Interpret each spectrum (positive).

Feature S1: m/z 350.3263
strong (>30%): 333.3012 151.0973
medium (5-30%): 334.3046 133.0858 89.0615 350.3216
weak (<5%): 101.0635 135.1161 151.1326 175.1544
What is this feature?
Ion formula probably C19H44NO4+. A better scan would help confirm this. (p = 0.72). Retention 7.1 min.
Peaks: m/z 333.3012 C19H41O4+; m/z 151.0973 C6H15O4+
Ranked candidates for C19H40O4 [M+NH4]+: 2-[2-(2-tridecoxyethoxy)ethoxy]ethanol, CCCCCCCCCCCCCOCCOCCOCCO, p=0.32; not listed, p=0.68

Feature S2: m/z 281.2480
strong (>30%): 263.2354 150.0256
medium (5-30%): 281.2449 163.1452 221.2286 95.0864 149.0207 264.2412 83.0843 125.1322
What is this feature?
Composition C18H33O2+; not identified further. Some main peaks are unassigned, so the spectrum may be mixed. Retention 6.5 min.

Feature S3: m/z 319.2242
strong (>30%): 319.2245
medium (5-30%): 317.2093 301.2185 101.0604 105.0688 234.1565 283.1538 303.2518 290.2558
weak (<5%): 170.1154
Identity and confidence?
Ion formula probably C20H31O3+. A better scan would help confirm this. Retention 6.2 min.

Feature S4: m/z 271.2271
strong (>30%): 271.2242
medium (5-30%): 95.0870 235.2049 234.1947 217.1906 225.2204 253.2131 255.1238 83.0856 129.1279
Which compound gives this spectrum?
Composition C16H31O3+; not identified further. Retention 6.2 min.

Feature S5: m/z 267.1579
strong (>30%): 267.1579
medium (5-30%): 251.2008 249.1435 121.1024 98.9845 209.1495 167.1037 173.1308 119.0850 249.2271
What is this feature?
Ion formula probably C15H23O4+. A better scan would help confirm this. Retention 6.0 min.

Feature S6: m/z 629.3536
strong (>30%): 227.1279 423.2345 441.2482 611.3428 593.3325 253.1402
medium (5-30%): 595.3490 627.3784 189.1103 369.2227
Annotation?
Mass differences fit H2O to 611.3428, 2 H2O to 593.3325. Tentative formulas, best first: C33H49N4O8+ 0.22. Retention 5.8 min.

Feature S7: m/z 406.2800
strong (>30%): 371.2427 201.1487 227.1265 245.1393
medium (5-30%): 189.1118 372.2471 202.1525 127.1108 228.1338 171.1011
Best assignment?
Ion formula probably C20H40NO7+. Retention 5.7 min.
Peaks: m/z 371.2427 C20H35O6+; m/z 245.1393 C12H21O5+; m/z 201.1487 C11H21O3+; m/z 189.1118 C9H17O4+; m/z 171.1011 C9H15O3+; m/z 127.1108 C8H15O+

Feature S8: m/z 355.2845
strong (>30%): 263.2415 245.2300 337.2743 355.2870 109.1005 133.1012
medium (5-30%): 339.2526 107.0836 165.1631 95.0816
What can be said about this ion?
Composition C21H39O4+; not identified further. Some main peaks are unassigned, so the spectrum may be mixed. Retention 5.9 min.

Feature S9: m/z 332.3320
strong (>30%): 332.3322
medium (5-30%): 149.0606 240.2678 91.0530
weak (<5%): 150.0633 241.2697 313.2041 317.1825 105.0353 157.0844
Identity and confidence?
Composition C23H42N+; not identified further. Retention 6.4 min.

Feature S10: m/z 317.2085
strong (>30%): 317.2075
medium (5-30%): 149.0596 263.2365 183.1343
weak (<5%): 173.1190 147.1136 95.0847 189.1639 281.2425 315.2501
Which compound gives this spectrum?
Not annotated. Retention 6.4 min.

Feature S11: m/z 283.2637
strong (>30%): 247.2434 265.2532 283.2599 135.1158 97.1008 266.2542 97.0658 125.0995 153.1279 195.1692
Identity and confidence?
Mass differences fit H2O to 265.2532, 2 H2O to 247.2434. Tentative formulas, best first: C18H35O2+ 0.93. Top candidate: [M+H]+ of C18H34O2. Under C18H35O2+: peaks explained: 265.2532 C18H33O+, 247.2434 C18H31+, 153.1279 C10H17O+, 135.1158 C10H15+, 97.1008 C7H13+, 97.0658 C6H9O+. Retention 6.6 min.

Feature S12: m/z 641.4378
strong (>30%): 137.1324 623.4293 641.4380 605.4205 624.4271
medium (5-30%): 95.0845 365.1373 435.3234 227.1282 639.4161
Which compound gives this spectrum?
Mass differences fit H2O to 623.4293. Small ions: 137.1324 C10H17+. Retention 6.3 min.

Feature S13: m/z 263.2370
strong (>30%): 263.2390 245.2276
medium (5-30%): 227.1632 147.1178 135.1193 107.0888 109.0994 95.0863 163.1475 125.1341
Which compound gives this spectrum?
Mass differences fit H2O to 245.2276. Small ions: 147.1178 C11H15+, 95.0863 C7H11+. Retention 6.3 min.

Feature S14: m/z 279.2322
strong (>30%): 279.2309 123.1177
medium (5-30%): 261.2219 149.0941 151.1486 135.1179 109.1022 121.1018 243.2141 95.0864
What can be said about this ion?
Composition C18H31O2+; not identified further. Retention 6.1 min.

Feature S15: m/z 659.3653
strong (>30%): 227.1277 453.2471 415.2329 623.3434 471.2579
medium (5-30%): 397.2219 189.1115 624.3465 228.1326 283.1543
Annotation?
Ion C33H55O13+, likely [M+H]+ of C33H54O13; structure open. (p = 0.70). Retention 5.5 min.
Peaks: m/z 623.3434 C33H51O11+; m/z 471.2579 C24H39O9+; m/z 453.2471 C24H37O8+; m/z 415.2329 C21H35O8+; m/z 397.2219 C21H33O7+; m/z 283.1543 C15H23O5+; m/z 227.1277 C12H19O4+; m/z 189.1115 C9H17O4+

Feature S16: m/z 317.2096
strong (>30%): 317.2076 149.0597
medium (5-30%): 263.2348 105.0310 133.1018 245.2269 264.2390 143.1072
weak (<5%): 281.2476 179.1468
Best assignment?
Small ions: 143.1072 C8H15O2+, 133.1018 C10H13+. Retention 6.5 min.

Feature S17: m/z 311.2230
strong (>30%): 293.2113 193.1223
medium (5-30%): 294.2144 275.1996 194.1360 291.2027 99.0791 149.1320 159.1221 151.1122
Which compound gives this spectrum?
Ion C18H31O4+, likely [M+H]+ of C18H30O4; structure open. (p = 0.83). Retention 6.0 min.
Peaks: m/z 293.2113 C18H29O3+; m/z 275.1996 C18H27O2+; m/z 193.1223 C12H17O2+; m/z 151.1122 C10H15O+; m/z 149.1320 C11H17+

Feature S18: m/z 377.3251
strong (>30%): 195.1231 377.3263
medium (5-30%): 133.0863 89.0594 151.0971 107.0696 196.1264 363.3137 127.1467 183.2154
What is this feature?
Ion C21H45O5+, likely [M+H]+ of C21H44O5; structure open. Likely class: Organooxygen compounds. (p = 0.73). Retention 7.1 min.
Peaks: m/z 377.3263 precursor; m/z 195.1231 C8H19O5+; m/z 151.0971 C6H15O4+; m/z 107.0696 C4H11O3+
Ranked candidates for C21H44O5 [M+H]+: 2-[2-[2-(2-tridecoxyethoxy)ethoxy]ethoxy]ethanol, CCCCCCCCCCCCCOCCOCCOCCOCCO, p=0.38; 2-[2-[2-(2-tridecan-6-yloxyethoxy)ethoxy]ethoxy]ethanol, CCCCCCCC(CCCCC)OCCOCCOCCOCCO, p=0.03; 2-[2-[2-(2-tridecan-5-yloxyethoxy)ethoxy]ethoxy]ethanol, CCCCCCCCC(CCCC)OCCOCCOCCOCCO, p=0.03; 2-[2-[2-(2-tridecan-7-yloxyethoxy)ethoxy]ethoxy]ethanol, CCCCCCC(CCCCCC)OCCOCCOCCOCCO, p=0.03; not listed, p=0.53

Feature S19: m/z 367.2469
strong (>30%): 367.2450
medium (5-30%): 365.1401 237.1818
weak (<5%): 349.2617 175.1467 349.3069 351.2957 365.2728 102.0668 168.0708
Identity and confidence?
Unknown. Retention 7.2 min.

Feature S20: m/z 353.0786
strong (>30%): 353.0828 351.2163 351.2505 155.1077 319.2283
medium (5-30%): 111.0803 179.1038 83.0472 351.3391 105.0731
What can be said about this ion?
Small ions: 155.1077 C9H15O2+. Retention 5.6 min.

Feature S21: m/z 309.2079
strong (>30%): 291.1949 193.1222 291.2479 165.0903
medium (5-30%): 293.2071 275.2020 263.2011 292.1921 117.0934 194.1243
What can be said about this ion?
Ion C18H29O4+, likely [M+H]+ of C18H28O4; structure open. A better scan would help confirm this. (p = 0.87). Retention 6.1 min.
Peaks: m/z 291.1949 C18H27O3+; m/z 263.2011 C17H27O2+; m/z 193.1222 C12H17O2+; m/z 165.0903 C10H13O2+

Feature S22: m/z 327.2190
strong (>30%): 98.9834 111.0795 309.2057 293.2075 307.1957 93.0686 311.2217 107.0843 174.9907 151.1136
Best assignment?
Ion formula probably C18H31O5+. A better scan would help confirm this. Some main peaks are unassigned, so the spectrum may be mixed. Retention 5.1 min.

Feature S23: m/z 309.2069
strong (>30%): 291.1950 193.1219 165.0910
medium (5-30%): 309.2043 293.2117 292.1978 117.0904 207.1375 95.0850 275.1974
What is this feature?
A weak lead: FA 18:4;O2, C18H28O4, [M+H]+. (p = 0.56). Retention 6.1 min.
Peaks: m/z 309.2043 precursor; m/z 291.1950 C18H27O3+; m/z 207.1375 C13H19O2+; m/z 193.1219 C12H17O2+; m/z 165.0910 C10H13O2+; m/z 117.0904 C6H13O2+; m/z 95.0850 C7H11+

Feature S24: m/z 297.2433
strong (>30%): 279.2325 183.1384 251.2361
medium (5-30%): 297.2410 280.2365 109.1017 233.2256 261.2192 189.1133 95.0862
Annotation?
Ion C18H33O3+, likely [M+H]+ of C18H32O3; structure open. (p = 0.83). Retention 6.7 min.
Peaks: m/z 297.2410 precursor; m/z 279.2325 C18H31O2+; m/z 261.2192 C18H29O+; m/z 251.2361 C17H31O+; m/z 233.2256 C17H29+; m/z 183.1384 C11H19O2+; m/z 109.1017 C8H13+; m/z 95.0862 C7H11+

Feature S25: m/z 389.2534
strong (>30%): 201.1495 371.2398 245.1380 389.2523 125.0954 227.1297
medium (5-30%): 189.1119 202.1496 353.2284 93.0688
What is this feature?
Ion formula probably C20H37O7+. Retention 5.7 min.
Peaks: m/z 389.2523 precursor; m/z 371.2398 C20H35O6+; m/z 245.1380 C12H21O5+; m/z 201.1495 C11H21O3+; m/z 189.1119 C9H17O4+; m/z 125.0954 C8H13O+; m/z 93.0688 C7H9+

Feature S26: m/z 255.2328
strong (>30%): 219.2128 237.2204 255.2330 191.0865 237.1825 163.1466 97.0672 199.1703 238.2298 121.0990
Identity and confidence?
Ion formula probably C16H31O2+. Some main peaks are unassigned, so the spectrum may be mixed. Retention 6.0 min.

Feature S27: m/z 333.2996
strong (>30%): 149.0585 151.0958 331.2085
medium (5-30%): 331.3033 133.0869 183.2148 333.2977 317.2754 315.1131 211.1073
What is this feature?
Ion formula probably C19H41O4+. Retention 7.2 min.

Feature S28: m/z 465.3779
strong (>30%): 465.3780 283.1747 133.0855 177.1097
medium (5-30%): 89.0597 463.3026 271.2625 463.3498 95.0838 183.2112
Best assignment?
Ion C25H53O7+, likely [M+H]+ of C25H52O7; structure open. A better scan would help confirm this. (p = 0.74). Retention 7.1 min.
Peaks: m/z 465.3780 precursor; m/z 283.1747 C12H27O7+; m/z 271.2625 C17H35O2+; m/z 183.2112 C13H27+
Ranked candidates for C25H52O7 [M+H]+: CCCCCCCCCCCCCOCCOCCOCCOCCOCCOCCO, p=0.31; CCCCCCCOCCOCCOCCOCCOCCOCCOCCCCCC, p=0.05; CC(C)CCCCCCCCCCOCCOCCOCCOCCOCCOCCO, p=0.05; CCCCCCCCOCCOCCOCCOCCOCCOCCOCCCCC, p=0.04; CCCCCCC(CCCCC)COCCOCCOCCOCCOCCOCCO, p=0.04; not listed, p=0.51

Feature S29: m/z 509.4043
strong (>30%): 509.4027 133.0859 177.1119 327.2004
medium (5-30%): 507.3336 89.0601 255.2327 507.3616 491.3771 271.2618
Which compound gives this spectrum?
Ion formula probably C27H57O8+. Likely class: Organooxygen compounds. (p = 0.69). Retention 7.2 min.
Peaks: m/z 509.4027 precursor; m/z 327.2004 C14H31O8+; m/z 271.2618 C17H35O2+; m/z 255.2327 C16H31O2+
Ranked candidates for C27H56O8 [M+H]+: CCCCCCCC(CCCCC)OCCOCCOCCOCCOCCOCCOCCO, p=0.08; CCCCCCCCC(CCCC)OCCOCCOCCOCCOCCOCCOCCO, p=0.06; CCCCCCCCCCCCCOCCOCCOCCOCCOCCOCCOCCO, p=0.05; CC(C)CCCCCCCCCCOCCOCCOCCOCCOCCOCCOCCO, p=0.05; CCCCC(CCCC)(CCCC)OCCOCCOCCOCCOCCOCCOCCO, p=0.04; not listed, p=0.72

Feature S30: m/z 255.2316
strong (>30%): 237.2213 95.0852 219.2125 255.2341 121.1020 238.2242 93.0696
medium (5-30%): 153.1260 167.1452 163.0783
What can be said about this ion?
Mass differences fit H2O to 237.2213. Small ions: 95.0852 C7H11+. Retention 5.9 min.

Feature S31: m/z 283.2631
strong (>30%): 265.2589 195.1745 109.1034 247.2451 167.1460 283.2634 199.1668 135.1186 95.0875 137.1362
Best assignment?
Composition C18H35O2+; not identified further. Some main peaks are unassigned, so the spectrum may be mixed. Retention 6.7 min.

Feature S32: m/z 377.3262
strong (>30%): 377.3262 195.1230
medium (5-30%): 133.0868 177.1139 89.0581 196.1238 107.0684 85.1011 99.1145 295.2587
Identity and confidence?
Ion C21H45O5+, likely [M+H]+ of C21H44O5; structure open. A better scan would help confirm this. (p = 0.89). Retention 7.0 min.
Peaks: m/z 377.3262 precursor; m/z 195.1230 C8H19O5+; m/z 85.1011 C6H13+
Ranked candidates for C21H44O5 [M+H]+: 2-[2-[2-(2-tridecoxyethoxy)ethoxy]ethoxy]ethanol, CCCCCCCCCCCCCOCCOCCOCCOCCO, p=0.31; 2-[2-[2-(2-tridecan-6-yloxyethoxy)ethoxy]ethoxy]ethanol, CCCCCCCC(CCCCC)OCCOCCOCCOCCO, p=0.05; 2-[2-[2-(2-tridecan-5-yloxyethoxy)ethoxy]ethoxy]ethanol, CCCCCCCCC(CCCC)OCCOCCOCCOCCO, p=0.05; 2-[2-[2-(2-tridecan-7-yloxyethoxy)ethoxy]ethoxy]ethanol, CCCCCCC(CCCCCC)OCCOCCOCCOCCO, p=0.04; 1-[2-[2-[2-(2-pentoxyethoxy)ethoxy]ethoxy]ethoxy]octane, CCCCCCCCOCCOCCOCCOCCOCCCCC, p=0.03; not listed, p=0.52

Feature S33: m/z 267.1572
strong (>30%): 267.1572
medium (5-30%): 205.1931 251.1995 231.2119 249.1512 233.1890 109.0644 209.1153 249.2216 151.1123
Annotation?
Ion formula probably C15H23O4+. The call may need more than this one scan. Retention 6.2 min.

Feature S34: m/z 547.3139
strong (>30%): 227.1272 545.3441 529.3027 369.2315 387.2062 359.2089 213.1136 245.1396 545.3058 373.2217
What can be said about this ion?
Mass differences fit H2O to 529.3027. Retention 5.0 min.

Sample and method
Study organism: Homo sapiens
Acquired on: maXis
Study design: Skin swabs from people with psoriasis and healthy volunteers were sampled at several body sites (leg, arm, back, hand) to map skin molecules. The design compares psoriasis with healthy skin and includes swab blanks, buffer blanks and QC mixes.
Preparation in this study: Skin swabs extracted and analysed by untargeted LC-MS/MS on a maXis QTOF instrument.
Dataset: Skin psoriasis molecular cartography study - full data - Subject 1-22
